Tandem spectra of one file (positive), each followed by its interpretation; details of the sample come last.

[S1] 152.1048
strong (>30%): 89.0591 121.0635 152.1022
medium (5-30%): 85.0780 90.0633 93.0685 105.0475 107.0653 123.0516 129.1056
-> By mass alone: 93.0685 C7H9+. Retention 33 s.

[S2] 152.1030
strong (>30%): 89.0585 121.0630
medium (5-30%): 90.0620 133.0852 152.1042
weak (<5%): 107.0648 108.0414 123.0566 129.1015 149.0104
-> Unassigned. Retention 31 s.

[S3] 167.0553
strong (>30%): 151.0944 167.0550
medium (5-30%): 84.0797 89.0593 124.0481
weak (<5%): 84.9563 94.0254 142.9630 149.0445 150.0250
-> Precursor loses HNCO to 124.0481. Ion C6H7N4O2+, likely [M+H]+ of C6H6N4O2; structure open. Retention 33 s.

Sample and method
Species: Homo sapiens
Acquired on: maXis impact HD
Material: stool (fecal swab)
Method: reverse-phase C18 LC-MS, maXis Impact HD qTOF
Extract: 90% ethanol-water
Data set: American Gut Phase 1 - Metabolomics
Keywords: human, stool, fecal, metabolome
